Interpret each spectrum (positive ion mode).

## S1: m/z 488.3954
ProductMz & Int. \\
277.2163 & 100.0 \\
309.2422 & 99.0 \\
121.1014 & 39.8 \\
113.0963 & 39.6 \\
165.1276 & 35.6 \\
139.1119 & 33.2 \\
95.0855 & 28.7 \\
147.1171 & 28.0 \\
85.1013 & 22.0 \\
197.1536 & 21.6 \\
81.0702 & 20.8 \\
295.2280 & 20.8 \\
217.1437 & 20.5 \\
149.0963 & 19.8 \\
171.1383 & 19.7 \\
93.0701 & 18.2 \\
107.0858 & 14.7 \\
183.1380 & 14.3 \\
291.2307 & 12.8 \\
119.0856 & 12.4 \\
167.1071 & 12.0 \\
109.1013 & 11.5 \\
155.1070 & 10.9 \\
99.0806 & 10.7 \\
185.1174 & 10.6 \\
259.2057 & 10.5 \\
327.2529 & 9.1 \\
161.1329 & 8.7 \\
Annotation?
Best ion formula, uncertain: C27H54NO6+. This ion alone may not settle the call. Retention time: 11.2 min.
Peak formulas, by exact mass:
- m/z 327.2529 C19H35O4+ (C8H19NO2 lost)
- m/z 259.2057 C18H27O+
- m/z 217.1437 C11H21O4+
- m/z 197.1536 C12H21O2+
- m/z 185.1174 C10H17O3+
- m/z 183.1380 C11H19O2+
- m/z 171.1383 C10H19O2+
- m/z 167.1071 C10H15O2+
- m/z 165.1276 C11H17O+
- m/z 161.1329 C12H17+
- m/z 155.1070 C9H15O2+
- m/z 149.0963 C10H13O+
- m/z 147.1171 C11H15+
- m/z 139.1119 C9H15O+
- m/z 121.1014 C9H13+
- m/z 119.0856 C9H11+
- m/z 113.0963 C7H13O+
- m/z 109.1013 C8H13+
- m/z 107.0858 C8H11+
- m/z 99.0806 C6H11O+
- m/z 95.0855 C7H11+
- m/z 93.0701 C7H9+
- m/z 85.1013 C6H13+
- m/z 81.0702 C6H9+

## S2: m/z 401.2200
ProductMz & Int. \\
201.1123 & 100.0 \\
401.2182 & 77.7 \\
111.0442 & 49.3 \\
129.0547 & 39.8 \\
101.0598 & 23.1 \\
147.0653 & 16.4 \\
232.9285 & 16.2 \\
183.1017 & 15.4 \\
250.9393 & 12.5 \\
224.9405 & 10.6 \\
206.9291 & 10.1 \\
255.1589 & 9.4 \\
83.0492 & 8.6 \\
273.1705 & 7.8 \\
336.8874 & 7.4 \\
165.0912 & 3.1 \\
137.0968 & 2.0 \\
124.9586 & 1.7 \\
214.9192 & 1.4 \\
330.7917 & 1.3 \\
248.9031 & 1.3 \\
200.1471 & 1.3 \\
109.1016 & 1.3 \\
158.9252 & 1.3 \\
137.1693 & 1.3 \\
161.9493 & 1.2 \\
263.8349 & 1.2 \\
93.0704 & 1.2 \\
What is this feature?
Possibly a dimer of the ion at 201.1123. Fragments with one fitting formula: 147.0653 C6H11O4+, 129.0547 C6H9O3+, 111.0442 C6H7O2+, 101.0598 C5H9O2+, 83.0492 C5H7O+. Retention time: 13.2 min.

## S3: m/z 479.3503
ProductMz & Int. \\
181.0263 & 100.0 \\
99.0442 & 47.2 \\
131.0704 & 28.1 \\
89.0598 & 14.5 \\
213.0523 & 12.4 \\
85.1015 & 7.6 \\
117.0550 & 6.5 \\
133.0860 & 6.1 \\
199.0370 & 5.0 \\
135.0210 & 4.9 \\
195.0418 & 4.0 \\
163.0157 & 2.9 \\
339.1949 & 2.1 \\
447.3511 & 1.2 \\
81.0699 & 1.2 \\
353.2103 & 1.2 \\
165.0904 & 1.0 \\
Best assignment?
Ranked ion formulas (unconfirmed): C25H52O6P+ (93% of fragment height). If right, neutral C25H51O6P, [M+H]+. Assuming C25H52O6P+: main product ions: 213.0523 C6H14O6P+, 199.0370 C5H12O6P+, 181.0263 C5H10O5P+, 135.0210 C4H8O3P+, 131.0704 C6H11O3+, 117.0550 C5H9O3+, 99.0442 C5H7O2+, 85.1015 C6H13+. Retention time: 11.3 min.

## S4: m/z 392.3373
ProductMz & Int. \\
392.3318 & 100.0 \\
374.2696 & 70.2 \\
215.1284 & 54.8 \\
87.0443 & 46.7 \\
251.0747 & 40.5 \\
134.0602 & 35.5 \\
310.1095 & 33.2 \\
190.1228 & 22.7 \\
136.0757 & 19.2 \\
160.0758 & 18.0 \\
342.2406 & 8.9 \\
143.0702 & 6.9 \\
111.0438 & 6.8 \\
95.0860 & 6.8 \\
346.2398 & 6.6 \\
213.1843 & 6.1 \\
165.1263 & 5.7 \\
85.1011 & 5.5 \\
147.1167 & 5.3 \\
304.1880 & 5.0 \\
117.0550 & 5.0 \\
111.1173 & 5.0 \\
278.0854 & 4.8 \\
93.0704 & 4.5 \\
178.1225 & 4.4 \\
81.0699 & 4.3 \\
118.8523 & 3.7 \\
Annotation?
Fragments with one fitting formula: 147.1167 C11H15+, 143.0702 C7H11O3+, 136.0757 C8H10NO+, 117.0550 C5H9O3+, 111.1173 C8H15+, 111.0438 C6H7O2+, 95.0860 C7H11+, 93.0704 C7H9+, 87.0443 C4H7O2+, 85.1011 C6H13+, 81.0699 C6H9+. Retention time: 11.2 min.

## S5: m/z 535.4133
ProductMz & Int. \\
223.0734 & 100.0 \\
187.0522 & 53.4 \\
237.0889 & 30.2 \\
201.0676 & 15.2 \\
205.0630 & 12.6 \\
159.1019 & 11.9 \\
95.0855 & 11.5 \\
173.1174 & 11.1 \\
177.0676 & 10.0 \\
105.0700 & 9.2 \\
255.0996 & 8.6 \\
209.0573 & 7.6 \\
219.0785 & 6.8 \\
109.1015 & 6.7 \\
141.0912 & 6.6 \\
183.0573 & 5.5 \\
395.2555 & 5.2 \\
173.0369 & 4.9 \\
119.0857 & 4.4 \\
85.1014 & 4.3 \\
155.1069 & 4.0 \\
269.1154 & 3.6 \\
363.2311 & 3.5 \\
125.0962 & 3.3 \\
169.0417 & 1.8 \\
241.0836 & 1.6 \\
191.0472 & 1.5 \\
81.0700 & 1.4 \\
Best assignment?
Ranked ion formulas (unconfirmed): C29H60O6P+ (100% of fragment height). Fragments with one fitting formula: 173.1174 C9H17O3+, 159.1019 C8H15O3+, 141.0912 C8H13O2+, 109.1015 C8H13+, 105.0700 C8H9+, 95.0855 C7H11+. Retention time: 11.9 min.

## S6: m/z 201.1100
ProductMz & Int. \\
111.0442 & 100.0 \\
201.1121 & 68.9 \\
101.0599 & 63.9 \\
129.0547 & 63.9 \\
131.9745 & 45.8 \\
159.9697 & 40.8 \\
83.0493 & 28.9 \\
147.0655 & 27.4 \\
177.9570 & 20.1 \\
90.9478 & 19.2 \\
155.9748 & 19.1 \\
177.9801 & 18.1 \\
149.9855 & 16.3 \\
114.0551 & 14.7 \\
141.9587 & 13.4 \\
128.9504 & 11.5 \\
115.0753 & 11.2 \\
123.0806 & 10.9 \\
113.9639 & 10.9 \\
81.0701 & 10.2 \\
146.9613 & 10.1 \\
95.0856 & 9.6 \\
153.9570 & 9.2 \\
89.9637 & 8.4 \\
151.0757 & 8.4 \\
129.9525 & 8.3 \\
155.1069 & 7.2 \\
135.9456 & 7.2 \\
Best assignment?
Best ion formula, uncertain: C10H17O4+. Retention time: 13.6 min.
Peak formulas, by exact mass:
- m/z 201.1121 precursor
- m/z 155.1069 C9H15O2+ (CH2O2 lost)
- m/z 151.0757 C9H11O2+ (CH6O2 lost)
- m/z 147.0655 C6H11O4+ (C4H6 lost)
- m/z 129.0547 C6H9O3+ (C4H8O lost)
- m/z 123.0806 C8H11O+ (C2H6O3 lost)
- m/z 115.0753 C6H11O2+ (C4H6O2 lost)
- m/z 111.0442 C6H7O2+ (C4H10O2 lost)
- m/z 101.0599 C5H9O2+ (C5H8O2 lost)
- m/z 95.0856 C7H11+ (C3H6O4 lost)
- m/z 83.0493 C5H7O+ (C5H10O3 lost)
- m/z 81.0701 C6H9+ (C4H8O4 lost)

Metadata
Source given for the study: environmental samples
MS platform: Q Exactive
Extract: solid-phase extraction (PPL)
Setting: coral reef, Moorea
Material: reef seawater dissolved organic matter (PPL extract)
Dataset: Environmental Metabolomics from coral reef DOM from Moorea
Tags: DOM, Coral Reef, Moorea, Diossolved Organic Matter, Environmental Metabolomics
